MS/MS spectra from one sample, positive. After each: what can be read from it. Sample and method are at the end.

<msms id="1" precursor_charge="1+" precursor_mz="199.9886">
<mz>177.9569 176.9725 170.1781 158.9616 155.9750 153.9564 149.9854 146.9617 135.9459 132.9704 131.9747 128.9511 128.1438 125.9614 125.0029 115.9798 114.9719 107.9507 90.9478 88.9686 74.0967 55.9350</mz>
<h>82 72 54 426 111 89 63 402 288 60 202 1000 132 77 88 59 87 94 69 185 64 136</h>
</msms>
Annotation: Reads as inorganic or metal-containing ion. Confidence 0.80. Retention 5 s.

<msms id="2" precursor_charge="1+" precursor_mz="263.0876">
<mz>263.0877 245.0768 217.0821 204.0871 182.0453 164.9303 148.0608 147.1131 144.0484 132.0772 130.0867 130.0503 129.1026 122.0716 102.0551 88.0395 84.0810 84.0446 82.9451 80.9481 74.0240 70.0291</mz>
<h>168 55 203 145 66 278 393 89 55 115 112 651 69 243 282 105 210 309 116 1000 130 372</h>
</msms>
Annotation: Neutral losses: CH2O2 to 217.0821. Ion formula C9H15N2O7+; adduct and structure open. Confidence 1.00. Retention 17 s.

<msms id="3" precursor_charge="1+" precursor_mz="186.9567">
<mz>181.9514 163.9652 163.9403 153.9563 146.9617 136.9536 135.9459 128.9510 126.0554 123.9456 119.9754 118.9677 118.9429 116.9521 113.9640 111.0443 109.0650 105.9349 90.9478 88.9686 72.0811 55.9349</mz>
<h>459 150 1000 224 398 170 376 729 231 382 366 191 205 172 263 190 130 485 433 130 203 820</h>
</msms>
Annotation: Reads as inorganic or metal-containing ion. Confidence 0.80. Retention 11 s.

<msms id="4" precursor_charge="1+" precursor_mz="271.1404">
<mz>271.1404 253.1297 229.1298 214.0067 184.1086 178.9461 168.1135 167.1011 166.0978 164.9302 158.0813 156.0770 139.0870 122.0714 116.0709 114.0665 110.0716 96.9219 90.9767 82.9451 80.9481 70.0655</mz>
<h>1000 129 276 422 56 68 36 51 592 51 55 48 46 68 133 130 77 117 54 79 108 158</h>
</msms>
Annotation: Neutral losses: H2O to 253.1297, C2H2O to 229.1298. Tentatively CC(=O)NC(CCCNc1nc(O)c(C)[nH]1)C(=O)O (C11H18N4O4, [M+H]+). Likely class: Carboxylic acids and derivatives. Confidence 0.57. Retention 17 s.
Candidates for C11H18N4O4 [M+H]+, with the chance of each: CC(=O)NC(CCCNc1nc(O)c(C)[nH]1)C(=O)O: 0.57; not listed: 0.43

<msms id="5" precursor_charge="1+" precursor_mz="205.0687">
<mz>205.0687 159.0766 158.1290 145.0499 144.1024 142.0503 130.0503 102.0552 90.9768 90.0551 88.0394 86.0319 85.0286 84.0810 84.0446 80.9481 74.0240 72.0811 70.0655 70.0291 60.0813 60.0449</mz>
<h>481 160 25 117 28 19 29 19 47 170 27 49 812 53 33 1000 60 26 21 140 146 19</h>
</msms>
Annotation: Best ion formula, uncertain: C6H14NaO6+. Retention 15 s.

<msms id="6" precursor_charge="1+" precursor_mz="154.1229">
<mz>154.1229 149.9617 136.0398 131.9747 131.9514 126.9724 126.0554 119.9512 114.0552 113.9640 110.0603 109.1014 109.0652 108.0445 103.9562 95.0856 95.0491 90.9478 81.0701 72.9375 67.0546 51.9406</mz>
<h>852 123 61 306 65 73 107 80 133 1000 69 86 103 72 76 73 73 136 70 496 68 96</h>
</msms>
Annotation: Neutral losses: C2H7N to 109.0652. Best ion formula, uncertain: C9H16NO+. This scan alone may not settle the call. Some main peaks are unassigned, so the spectrum may be mixed. Retention 6 s.

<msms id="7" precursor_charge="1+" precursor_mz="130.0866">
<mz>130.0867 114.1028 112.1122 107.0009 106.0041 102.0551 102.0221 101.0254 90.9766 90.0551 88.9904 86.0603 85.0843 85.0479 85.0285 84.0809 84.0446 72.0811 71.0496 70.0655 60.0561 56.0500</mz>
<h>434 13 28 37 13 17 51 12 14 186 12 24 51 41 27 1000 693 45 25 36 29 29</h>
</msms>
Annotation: Neutral losses: CH2O2 to 84.0809, C2H6O to 84.0446. Tentatively Pipecolic acid, O=C(O)C1CCCCN1 (C6H11NO2, [M+H]+). Likely class: Carboxylic acids and derivatives. Confidence 0.68. Retention 13 s.
Candidates for C6H11NO2 [M+H]+, with the chance of each: Pipecolic acid, O=C(O)C1CCCCN1: 0.68; not listed: 0.32

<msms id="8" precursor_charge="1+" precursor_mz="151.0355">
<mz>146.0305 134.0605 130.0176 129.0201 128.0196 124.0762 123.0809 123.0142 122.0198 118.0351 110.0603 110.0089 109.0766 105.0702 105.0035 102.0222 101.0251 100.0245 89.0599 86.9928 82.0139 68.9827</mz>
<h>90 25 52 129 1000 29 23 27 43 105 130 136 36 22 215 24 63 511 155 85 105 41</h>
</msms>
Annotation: Likely magnesium adduct ion: MgC5H7N2O2+. Confidence 0.79. Retention 5 s.

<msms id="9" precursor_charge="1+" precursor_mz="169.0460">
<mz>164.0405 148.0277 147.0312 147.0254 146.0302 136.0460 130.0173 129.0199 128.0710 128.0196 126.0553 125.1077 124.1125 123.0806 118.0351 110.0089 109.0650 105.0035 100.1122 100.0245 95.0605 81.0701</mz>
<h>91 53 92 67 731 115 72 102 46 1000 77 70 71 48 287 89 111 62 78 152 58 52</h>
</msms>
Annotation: Formula: undetermined. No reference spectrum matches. Retention 12 s.

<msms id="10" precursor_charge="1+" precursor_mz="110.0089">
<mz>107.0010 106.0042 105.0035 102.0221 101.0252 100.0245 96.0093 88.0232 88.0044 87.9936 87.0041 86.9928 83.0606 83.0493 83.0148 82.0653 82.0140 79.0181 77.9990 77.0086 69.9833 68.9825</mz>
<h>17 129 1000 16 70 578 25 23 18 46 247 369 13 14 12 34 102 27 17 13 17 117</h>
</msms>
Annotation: Likely magnesium adduct ion: MgC3H4NO2+. Confidence 0.96. Retention 12 s.

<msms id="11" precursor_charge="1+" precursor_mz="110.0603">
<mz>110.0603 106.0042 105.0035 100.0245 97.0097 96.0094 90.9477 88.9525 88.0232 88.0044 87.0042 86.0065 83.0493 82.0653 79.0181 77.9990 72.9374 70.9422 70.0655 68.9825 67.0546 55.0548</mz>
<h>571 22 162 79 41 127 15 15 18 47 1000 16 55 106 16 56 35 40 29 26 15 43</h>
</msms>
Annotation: Neutral losses: CO to 82.0653. Ion formula C6H8NO+; adduct and structure open. This scan alone may not settle the call. Some main peaks are unassigned, so the spectrum may be mixed. Retention 5 s.

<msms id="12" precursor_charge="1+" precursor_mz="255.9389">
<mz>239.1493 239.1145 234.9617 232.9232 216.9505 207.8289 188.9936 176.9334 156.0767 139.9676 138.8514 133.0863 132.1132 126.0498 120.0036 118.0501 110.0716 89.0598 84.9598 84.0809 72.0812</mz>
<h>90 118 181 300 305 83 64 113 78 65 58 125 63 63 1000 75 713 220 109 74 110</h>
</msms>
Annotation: Reads as inorganic or metal-containing ion. This scan alone may not settle the call. Confidence 0.78. Retention 12 s.

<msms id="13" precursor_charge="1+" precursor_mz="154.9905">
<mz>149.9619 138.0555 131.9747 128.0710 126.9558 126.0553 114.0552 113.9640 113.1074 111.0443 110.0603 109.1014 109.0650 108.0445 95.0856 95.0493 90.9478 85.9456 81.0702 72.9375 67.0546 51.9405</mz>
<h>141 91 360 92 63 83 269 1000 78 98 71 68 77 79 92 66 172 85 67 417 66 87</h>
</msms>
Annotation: Likely iron adduct ion: FeC4H7N2O+. Confidence 0.97. Retention 11 s.

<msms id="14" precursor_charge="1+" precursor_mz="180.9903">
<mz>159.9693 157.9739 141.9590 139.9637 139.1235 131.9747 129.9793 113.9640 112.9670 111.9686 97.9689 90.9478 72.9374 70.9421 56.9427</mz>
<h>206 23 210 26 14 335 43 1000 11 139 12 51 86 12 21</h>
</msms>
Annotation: Reads as inorganic or metal-containing ion. Confidence 0.80. Retention 8 s.

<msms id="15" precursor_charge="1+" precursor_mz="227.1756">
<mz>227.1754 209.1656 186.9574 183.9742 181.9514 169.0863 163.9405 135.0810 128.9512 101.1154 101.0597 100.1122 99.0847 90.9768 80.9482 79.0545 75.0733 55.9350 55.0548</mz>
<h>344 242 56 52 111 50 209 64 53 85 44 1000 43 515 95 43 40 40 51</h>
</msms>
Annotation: Neutral losses: H2O to 209.1656. Best ion formula, uncertain: C12H23N2O2+. Confidence 0.81. Retention 6 s.
Candidates for C12H22N2O2 [M+H]+, with the chance of each: 1,8-diazacyclotetradecane-2,7-dione, O=C1CCCCC(=O)NCCCCCCN1: 0.24; not listed: 0.76

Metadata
Source: Mus musculus
Mass spectrometer: Q Exactive
Material: feces
Treatment: mono-colonized with Bacteroides cellulosilyticus
Study: Mono-Colonized GF Reporter Mice
